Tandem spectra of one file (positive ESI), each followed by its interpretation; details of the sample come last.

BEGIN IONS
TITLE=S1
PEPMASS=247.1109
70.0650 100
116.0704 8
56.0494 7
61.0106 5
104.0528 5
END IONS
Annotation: Peaks explained: 116.0704 C5H10NO2+, 70.0650 C4H8N+, 61.0106 C2H5S+, 56.0494 C3H6N+. Likely Methionylproline, CSCCC(N)C(=O)N1CCCC1C(=O)O or a close isomer (C10H18N2O3S, [M+H]+). Likely class: Carboxylic acids and derivatives. Confidence 0.73. RT 327 s. CE 50.
Possible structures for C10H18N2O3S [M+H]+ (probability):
- Methionylproline, CSCCC(N)C(=O)N1CCCC1C(=O)O: 73%
- Prolyl-Methionine, CSCCC(NC(=O)C1CCCN1)C(=O)O: 4%
- something else: 23%

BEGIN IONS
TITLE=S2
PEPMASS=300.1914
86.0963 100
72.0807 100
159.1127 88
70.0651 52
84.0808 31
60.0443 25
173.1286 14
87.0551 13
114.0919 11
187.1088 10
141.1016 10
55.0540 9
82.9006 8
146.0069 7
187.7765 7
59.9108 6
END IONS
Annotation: Assigned ions: 159.1127 C7H15N2O2+, 86.0963 C5H12N+, 72.0807 C4H10N+, 70.0651 C4H8N+. Ion formula probably C14H26N3O4+. Confidence 0.79. RT 330 s. CE 50.

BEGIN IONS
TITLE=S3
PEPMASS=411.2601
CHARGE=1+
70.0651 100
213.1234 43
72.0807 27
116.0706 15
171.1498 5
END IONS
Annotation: Fragment formulas: 213.1234 C10H17N2O3+, 72.0807 C4H10N+, 70.0651 C4H8N+. Tentatively CC(C)C(N)C(=O)NC(C(=O)N1CCCC1C(=O)N1CCCC1C(=O)O)C(C)C or a related isomer (C20H34N4O5, [M+H]+). Likely class: Polypeptides. Confidence 0.56. RT 326 s. CE 50.
Possible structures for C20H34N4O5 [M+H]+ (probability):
- CC(C)C(N)C(=O)NC(C(=O)N1CCCC1C(=O)N1CCCC1C(=O)O)C(C)C: 56%
- something else: 44%

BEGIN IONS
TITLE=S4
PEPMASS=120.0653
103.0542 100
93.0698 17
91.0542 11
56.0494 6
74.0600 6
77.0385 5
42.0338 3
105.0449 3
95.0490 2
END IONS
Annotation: Main product ions: 74.0600 C3H8NO+, 56.0494 C3H6N+. The ion is C4H10NO3+. The spectrum may be mixed. RT 325 s. CE 50.

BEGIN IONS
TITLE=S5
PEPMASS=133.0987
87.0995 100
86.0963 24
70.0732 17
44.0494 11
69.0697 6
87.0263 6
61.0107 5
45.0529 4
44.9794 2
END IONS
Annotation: By mass alone: 86.0963 C5H12N+, 69.0697 C5H9+, 44.0494 C2H6N+. Commonly read as 86.0963 (leucine or isoleucine immonium), though other structures fit. Formula: undetermined. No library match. The spectrum may be mixed. RT 324 s. CE 50.

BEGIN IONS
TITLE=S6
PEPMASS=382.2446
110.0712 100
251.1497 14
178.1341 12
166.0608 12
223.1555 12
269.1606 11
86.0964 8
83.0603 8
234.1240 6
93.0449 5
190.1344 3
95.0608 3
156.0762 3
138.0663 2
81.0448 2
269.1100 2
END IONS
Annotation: Assigned ions: 251.1497 C12H19N4O2+, 110.0712 C5H8N3+. Tentatively CCC(C)C(N)C(=O)NC(Cc1cnc[nH]1)C(=O)NC(CC(C)C)C(=O)O or a related isomer (C18H31N5O4, [M+H]+). Likely class: Polypeptides. Confidence 0.53. RT 329 s. CE 50.
Possible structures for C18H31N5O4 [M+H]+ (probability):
- CC(C)CC(N)C(=O)NC(Cc1cnc[nH]1)C(=O)NC(CC(C)C)C(=O)O: 15%
- CCC(C)C(NC(=O)C(Cc1cnc[nH]1)NC(=O)C(N)CC(C)C)C(=O)O: 9%
- CCC(C)C(N)C(=O)NC(Cc1cnc[nH]1)C(=O)NC(CC(C)C)C(=O)O: 5%
- CCC(C)C(N)C(=O)NC(Cc1cnc[nH]1)C(=O)NC(C(=O)O)C(C)CC: 4%
- something else: 67%

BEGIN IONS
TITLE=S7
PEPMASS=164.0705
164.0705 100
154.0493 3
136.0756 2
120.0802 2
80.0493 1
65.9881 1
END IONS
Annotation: Neutral losses: CO to 136.0756, CO2 to 120.0802. Main product ions: 136.0756 C8H10NO+, 120.0802 C8H10N+. The ion is C9H10NO2+. Confidence 0.96. RT 325 s. CE 50.
Possible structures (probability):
- 2-methyl-3-pyridin-1-ium-1-ylprop-2-enoic acid, CC(=C[n+]1ccccc1)C(=O)O as [M]+: 30%
- 4-phenyl-1,3-oxazolidin-2-one, O=C1NC(c2ccccc2)CO1 as [M+H]+: 12%
- 1-ethyl-6-methyl-4-oxopyridine-3-carboxylic acid, CCn1cc(C(=O)O)c(=O)cc1C as [M+H-H2O]+: 8%
- something else: 50%

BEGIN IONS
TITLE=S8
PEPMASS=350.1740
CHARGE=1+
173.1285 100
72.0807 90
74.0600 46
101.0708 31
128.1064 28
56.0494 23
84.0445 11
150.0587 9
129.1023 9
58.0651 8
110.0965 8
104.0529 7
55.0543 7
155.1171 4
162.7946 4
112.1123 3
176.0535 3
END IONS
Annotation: Assigned ions: 173.1285 C8H17N2O2+, 128.1064 C7H14NO+, 101.0708 C4H9N2O+, 74.0600 C3H8NO+, 72.0807 C4H10N+, 56.0494 C3H6N+. Tentatively Thr-Val-Met, CSCCC(NC(=O)C(NC(=O)C(N)C(C)O)C(C)C)C(=O)O or a related isomer (C14H27N3O5S, [M+H]+). Likely class: Carboxylic acids and derivatives. Confidence 0.68. RT 329 s. CE 50.
Possible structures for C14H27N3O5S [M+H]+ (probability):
- Thr-Val-Met, CSCCC(NC(=O)C(NC(=O)C(N)C(C)O)C(C)C)C(=O)O: 68%
- Val-Thr-Met, CSCCC(NC(=O)C(NC(=O)C(N)C(C)C)C(C)O)C(=O)O: 5%
- something else: 27%

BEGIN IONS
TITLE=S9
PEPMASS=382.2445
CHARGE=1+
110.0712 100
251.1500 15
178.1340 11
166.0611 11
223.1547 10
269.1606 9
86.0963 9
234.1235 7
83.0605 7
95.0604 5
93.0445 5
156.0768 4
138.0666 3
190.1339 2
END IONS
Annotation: Tentatively CCC(C)C(N)C(=O)NC(Cc1cnc[nH]1)C(=O)NC(CC(C)C)C(=O)O or a related isomer (C18H31N5O4, [M+H]+). Likely class: Polypeptides. Confidence 0.53. RT 324 s. CE 50.
Possible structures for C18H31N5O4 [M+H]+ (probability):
- CC(C)CC(N)C(=O)NC(Cc1cnc[nH]1)C(=O)NC(CC(C)C)C(=O)O: 15%
- CCC(C)C(NC(=O)C(Cc1cnc[nH]1)NC(=O)C(N)CC(C)C)C(=O)O: 9%
- CCC(C)C(N)C(=O)NC(Cc1cnc[nH]1)C(=O)NC(CC(C)C)C(=O)O: 5%
- CCC(C)C(N)C(=O)NC(Cc1cnc[nH]1)C(=O)NC(C(=O)O)C(C)CC: 4%
- something else: 67%

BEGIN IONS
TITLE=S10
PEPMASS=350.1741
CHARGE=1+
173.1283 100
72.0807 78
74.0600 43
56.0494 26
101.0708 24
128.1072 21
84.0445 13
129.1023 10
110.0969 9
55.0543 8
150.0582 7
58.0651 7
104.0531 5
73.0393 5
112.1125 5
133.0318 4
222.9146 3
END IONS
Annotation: Fragment formulas: 173.1283 C8H17N2O2+, 74.0600 C3H8NO+, 72.0807 C4H10N+, 56.0494 C3H6N+. Tentatively Thr-Val-Met, CSCCC(NC(=O)C(NC(=O)C(N)C(C)O)C(C)C)C(=O)O or a related isomer (C14H27N3O5S, [M+H]+). Likely class: Carboxylic acids and derivatives. Confidence 0.68. RT 324 s. CE 50.
Possible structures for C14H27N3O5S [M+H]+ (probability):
- Thr-Val-Met, CSCCC(NC(=O)C(NC(=O)C(N)C(C)O)C(C)C)C(=O)O: 68%
- Val-Thr-Met, CSCCC(NC(=O)C(NC(=O)C(N)C(C)C)C(C)O)C(=O)O: 5%
- something else: 27%

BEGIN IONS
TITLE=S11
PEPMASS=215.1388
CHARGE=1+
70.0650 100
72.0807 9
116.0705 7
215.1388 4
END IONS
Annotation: Peaks explained: 116.0705 C5H10NO2+, 72.0807 C4H10N+, 70.0650 C4H8N+. Likely H-Pro-Val-OH, CC(C)C(NC(=O)C1CCCN1)C(=O)O or a close isomer (C10H18N2O3, [M+H]+). Confidence 0.78. RT 329 s. CE 50.
Possible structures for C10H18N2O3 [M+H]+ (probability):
- H-Pro-Val-OH, CC(C)C(NC(=O)C1CCCN1)C(=O)O: 78%
- something else: 22%

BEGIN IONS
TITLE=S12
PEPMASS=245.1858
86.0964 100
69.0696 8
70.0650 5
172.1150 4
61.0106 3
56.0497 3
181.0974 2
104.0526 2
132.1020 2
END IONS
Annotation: Assigned ions: 86.0964 C5H12N+, 70.0650 C4H8N+, 69.0696 C5H9+. Tentatively H-Leu-Ile-OH, CCC(C)C(NC(=O)C(N)CC(C)C)C(=O)O or a related isomer (C12H24N2O3, [M+H]+). Likely class: Carboxylic acids and derivatives. Confidence 0.57. RT 323 s. CE 50.

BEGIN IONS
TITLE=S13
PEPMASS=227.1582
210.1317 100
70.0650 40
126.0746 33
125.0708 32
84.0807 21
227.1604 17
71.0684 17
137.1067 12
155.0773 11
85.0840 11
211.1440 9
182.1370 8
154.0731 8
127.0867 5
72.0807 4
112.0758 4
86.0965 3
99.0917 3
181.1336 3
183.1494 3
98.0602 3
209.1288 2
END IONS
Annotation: Neutral losses: NH3 to 210.1317. The ion is C11H20N3O2+. The selected precursor is its M+1 isotope peak. RT 325 s. CE 50.

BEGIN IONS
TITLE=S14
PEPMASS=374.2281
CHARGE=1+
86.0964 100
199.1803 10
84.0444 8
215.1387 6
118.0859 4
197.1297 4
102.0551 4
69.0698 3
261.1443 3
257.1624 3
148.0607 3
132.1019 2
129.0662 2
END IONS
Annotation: Peaks explained: 215.1387 C10H19N2O3+, 199.1803 C11H23N2O+, 86.0964 C5H12N+, 84.0444 C4H6NO+. Tentatively Ile-Ile-Glu, CCC(C)C(N)C(=O)NC(C(=O)NC(CCC(=O)O)C(=O)O)C(C)CC or a related isomer (C17H31N3O6, [M+H]+). Confidence 0.51. RT 330 s. CE 50.
Possible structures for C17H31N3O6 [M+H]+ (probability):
- Ile-Ile-Glu, CCC(C)C(N)C(=O)NC(C(=O)NC(CCC(=O)O)C(=O)O)C(C)CC: 16%
- Leu-Leu-Glu, CC(C)CC(N)C(=O)NC(CC(C)C)C(=O)NC(CCC(=O)O)C(=O)O: 10%
- Ile-Leu-Glu, CCC(C)C(N)C(=O)NC(CC(C)C)C(=O)NC(CCC(=O)O)C(=O)O: 7%
- Leu-Ile-Glu, CCC(C)C(NC(=O)C(N)CC(C)C)C(=O)NC(CCC(=O)O)C(=O)O: 5%
- something else: 62%

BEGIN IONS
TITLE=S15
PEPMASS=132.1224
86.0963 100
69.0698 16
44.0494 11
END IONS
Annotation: Formula: undetermined. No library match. The spectrum may be mixed. RT 326 s. CE 50.

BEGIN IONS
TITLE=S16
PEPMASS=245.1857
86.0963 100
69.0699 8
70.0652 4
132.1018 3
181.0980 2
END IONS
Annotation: Main product ions: 86.0963 C5H12N+, 70.0652 C4H8N+, 69.0699 C5H9+. Tentatively H-Leu-Ile-OH, CCC(C)C(NC(=O)C(N)CC(C)C)C(=O)O or a related isomer (C12H24N2O3, [M+H]+). Likely class: Carboxylic acids and derivatives. Confidence 0.58. RT 328 s. CE 50.

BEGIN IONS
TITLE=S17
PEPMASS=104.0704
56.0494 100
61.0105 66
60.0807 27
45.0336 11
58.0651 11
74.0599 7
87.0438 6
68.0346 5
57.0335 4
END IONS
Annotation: Neutral losses: CO2 to 60.0807, CH2O2 to 58.0651. Fragments: 60.0807 C3H10N+, 58.0651 C3H8N+, 56.0494 C3H6N+, 45.0336 C2H5O+. Likely formula C4H9NO2 ([M+H]+, ion C4H10NO2+). Confidence 0.85. RT 329 s. CE 50.
Possible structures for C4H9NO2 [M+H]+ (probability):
- (3-aminooxetan-3-yl)methanol, NC1(CO)COC1: 11%
- something else: 89%

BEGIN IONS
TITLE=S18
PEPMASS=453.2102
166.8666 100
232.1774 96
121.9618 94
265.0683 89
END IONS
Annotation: The ion is C19H34KN4O6+. This ion alone may not settle the call. Some main peaks are unassigned, so the spectrum may be mixed. RT 324 s. CE 50.

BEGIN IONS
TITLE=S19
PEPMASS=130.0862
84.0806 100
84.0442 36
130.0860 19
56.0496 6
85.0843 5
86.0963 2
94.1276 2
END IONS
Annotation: Neutral losses: CH2O2 to 84.0806, C2H6O to 84.0442. Assigned ions: 84.0806 C5H10N+, 84.0442 C4H6NO+, 56.0496 C3H6N+. [M+H]+ of C6H11NO2; best candidate, uncertain: Pipecolic acid, O=C(O)C1CCCCN1. Likely class: Carboxylic acids and derivatives. Confidence 0.70. RT 328 s. CE 50.
Possible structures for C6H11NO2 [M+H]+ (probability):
- Pipecolic acid, O=C(O)C1CCCCN1: 70%
- something else: 30%

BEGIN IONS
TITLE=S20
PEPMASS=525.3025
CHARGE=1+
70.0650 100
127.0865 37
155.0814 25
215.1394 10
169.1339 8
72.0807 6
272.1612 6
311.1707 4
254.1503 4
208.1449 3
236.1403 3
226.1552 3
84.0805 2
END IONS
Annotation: Assigned ions: 215.1394 C10H19N2O3+, 169.1339 C9H17N2O+, 155.0814 C7H11N2O2+, 127.0865 C6H11N2O+, 72.0807 C4H10N+, 70.0650 C4H8N+. Ion formula probably C24H41N6O7+. Confidence 0.72. RT 323 s. CE 50.

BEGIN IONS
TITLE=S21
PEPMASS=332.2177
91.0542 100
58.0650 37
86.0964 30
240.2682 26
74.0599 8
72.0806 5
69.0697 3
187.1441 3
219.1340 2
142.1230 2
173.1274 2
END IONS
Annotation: Likely formula C15H29N3O5 ([M+H]+, ion C15H30N3O5+). This scan alone may not settle the call. Confidence 0.92. The spectrum may be mixed. RT 328 s. CE 50.
Possible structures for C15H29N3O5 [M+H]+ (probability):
- Ile-Thr-Val, CCC(C)C(N)C(=O)NC(C(=O)NC(C(=O)O)C(C)C)C(C)O: 45%
- Leu-Thr-Val, CC(C)CC(N)C(=O)NC(C(=O)NC(C(=O)O)C(C)C)C(C)O: 7%
- something else: 48%

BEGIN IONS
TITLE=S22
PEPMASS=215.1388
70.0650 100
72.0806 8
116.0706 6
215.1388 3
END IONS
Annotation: Assigned ions: 116.0706 C5H10NO2+, 72.0806 C4H10N+, 70.0650 C4H8N+. Likely H-Pro-Val-OH, CC(C)C(NC(=O)C1CCCN1)C(=O)O or a close isomer (C10H18N2O3, [M+H]+). Likely class: Carboxylic acids and derivatives. Confidence 0.78. RT 324 s. CE 50.
Possible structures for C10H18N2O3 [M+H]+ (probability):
- H-Pro-Val-OH, CC(C)C(NC(=O)C1CCCN1)C(=O)O: 78%
- something else: 22%

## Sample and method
Species: Escherichia coli
Acquired on: Thermo Orbitrap Exploris 240
Material: culture supernatant
Treatment: untreated growth control
Strain: clinical isolate
Time: 2 h
Data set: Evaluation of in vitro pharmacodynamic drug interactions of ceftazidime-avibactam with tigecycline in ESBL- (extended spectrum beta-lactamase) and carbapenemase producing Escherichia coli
